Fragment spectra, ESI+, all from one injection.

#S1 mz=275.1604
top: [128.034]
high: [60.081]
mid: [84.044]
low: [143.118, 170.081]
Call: Best ion formula, uncertain: C12H23N2O5+. Retention 92 s.
Peaks: 60.081 = C3H10N+; 84.044 = C4H6NO+; 128.034 = C5H6NO3+; 143.118 = C7H15N2O+; 170.081 = C8H12NO3+

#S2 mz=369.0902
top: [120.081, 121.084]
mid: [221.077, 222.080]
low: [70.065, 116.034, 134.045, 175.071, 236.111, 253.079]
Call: By mass alone: 120.081 C8H10N+, 116.034 C4H6NO3+, 70.065 C4H8N+. Often a marker: 120.081 (phenylalanine immonium); isomers are possible. Retention 71 s.

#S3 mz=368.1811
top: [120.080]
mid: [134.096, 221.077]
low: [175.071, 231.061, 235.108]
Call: Ranked ion formulas (unconfirmed): C17H26N3O6+ (score 0.63, explains 100%). If right, neutral C17H25N3O6, [M+H]+. If C17H26N3O6+: assigned ions: 235.108 C12H15N2O3+, 231.061 C8H11N2O6+, 221.077 C7H13N2O6+, 175.071 C6H11N2O4+, 134.096 C9H12N+, 120.080 C8H10N+. Retention 75 s.

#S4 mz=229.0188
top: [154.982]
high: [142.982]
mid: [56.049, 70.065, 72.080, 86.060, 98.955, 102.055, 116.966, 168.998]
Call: Mass differences fit C2H4O2 to 168.998. Retention 82 s.

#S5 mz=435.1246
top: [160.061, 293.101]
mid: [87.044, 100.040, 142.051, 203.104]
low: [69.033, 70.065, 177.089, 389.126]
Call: Best ion formula, uncertain: C16H23N2O12+. This scan alone may not settle the call. Retention 79 s.

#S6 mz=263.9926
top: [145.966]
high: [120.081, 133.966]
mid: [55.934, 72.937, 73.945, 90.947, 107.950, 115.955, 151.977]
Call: Likely inorganic or metal-containing ion. Retention 74 s.

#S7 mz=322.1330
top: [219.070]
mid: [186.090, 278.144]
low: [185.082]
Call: No confident match or formula. Retention 80 s.

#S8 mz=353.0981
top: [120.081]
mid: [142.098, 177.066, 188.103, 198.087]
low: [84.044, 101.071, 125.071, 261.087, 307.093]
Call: Best ion formula, uncertain: C15H17N2O8+. This scan alone may not settle the call. Retention 77 s.
Peaks: 84.044 = C4H6NO+; 101.071 = C4H9N2O+; 120.081 = C8H10N+; 125.071 = C6H9N2O+; 177.066 = C9H9N2O2+; 261.087 = C13H13N2O4+ (C2H4O4 lost); 307.093 = C14H15N2O6+ (CH2O2 lost)

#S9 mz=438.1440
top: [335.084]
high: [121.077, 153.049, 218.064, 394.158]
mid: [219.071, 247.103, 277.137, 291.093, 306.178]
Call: No annotation. Retention 81 s.

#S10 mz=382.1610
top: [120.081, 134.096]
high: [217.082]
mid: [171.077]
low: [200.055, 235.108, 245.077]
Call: [M+H]+ of C17H23N3O7; a weak lead is Phe-Ser-Glu, NC(Cc1ccccc1)C(=O)NC(CO)C(=O)NC(CCC(=O)O)C(=O)O or something close to it. Retention 75 s.
Peaks: 120.081 = C8H10N+; 134.096 = C9H12N+; 171.077 = C7H11N2O3+; 200.055 = C8H10NO5+; 217.082 = C8H13N2O5+; 235.108 = C12H15N2O3+; 245.077 = C9H13N2O6+
Ranked candidates for C17H23N3O7 [M+H]+: 0.07 Phe-Glu-Ser, NC(Cc1ccccc1)C(=O)NC(CCC(=O)O)C(=O)NC(CO)C(=O)O; 0.06 Phe-Ser-Glu, NC(Cc1ccccc1)C(=O)NC(CO)C(=O)NC(CCC(=O)O)C(=O)O; 0.04 NC(Cc1ccccc1)C(=O)NC(CNC(CCC(=O)O)C(=O)O)C(=O)O (in silico); 0.83 something else

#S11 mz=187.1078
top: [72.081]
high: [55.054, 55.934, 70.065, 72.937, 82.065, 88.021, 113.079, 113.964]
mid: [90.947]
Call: Ion C8H15N2O3+, likely [M+H]+ of C8H14N2O3; structure open. Retention 76 s.
Peaks: 55.054 = C4H7+; 70.065 = C4H8N+; 72.081 = C4H10N+; 82.065 = C5H8N+

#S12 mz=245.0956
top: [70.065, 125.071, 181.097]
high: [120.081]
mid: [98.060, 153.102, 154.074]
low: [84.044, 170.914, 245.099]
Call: [M+H]+ of C10H16N2O3S; a weak lead is Cyclo(L-Pro-OMet), C[S+]([O-])CCC1NC(=O)C2CCCN2C1=O or something close to it. Retention 86 s.
Peaks: 70.065 = C4H8N+; 84.044 = C4H6NO+; 98.060 = C5H8NO+; 120.081 = C8H10N+; 125.071 = C6H9N2O+; 153.102 = C8H13N2O+ (C2H4O2S lost); 154.074 = C7H10N2O2+•; 181.097 = C9H13N2O2+ (CH4OS lost)
Ranked candidates for C10H16N2O3S [M+H]+: 0.55 Cyclo(L-Pro-OMet), C[S+]([O-])CCC1NC(=O)C2CCCN2C1=O; 0.45 something else

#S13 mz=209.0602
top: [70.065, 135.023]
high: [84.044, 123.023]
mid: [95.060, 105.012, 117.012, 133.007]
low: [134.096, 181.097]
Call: By mass alone: 134.096 C9H12N+, 95.060 C5H7N2+, 84.044 C4H6NO+, 70.065 C4H8N+. Often a marker: 84.044 (glutamate or glutamine fragment), 70.065 (proline immonium); isomers are possible. Retention 91 s.

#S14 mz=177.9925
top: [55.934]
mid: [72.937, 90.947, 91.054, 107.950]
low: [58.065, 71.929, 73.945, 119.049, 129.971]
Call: Likely inorganic or metal-containing ion. Retention 88 s.

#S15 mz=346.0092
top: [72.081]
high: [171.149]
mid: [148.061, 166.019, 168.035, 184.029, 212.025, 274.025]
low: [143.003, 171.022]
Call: By mass alone: 148.061 C5H10NO4+, 72.081 C4H10N+. Retention 86 s.

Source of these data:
Organism: Amycolatopsis japonicum
Acquired on: Orbitrap ID-X
Preparation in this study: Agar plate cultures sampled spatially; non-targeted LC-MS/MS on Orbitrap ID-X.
Run details: setting: agar plate
Title: Spatial Metabolomics of Amycolatopsis japonicum and different soil strain interactions
Repository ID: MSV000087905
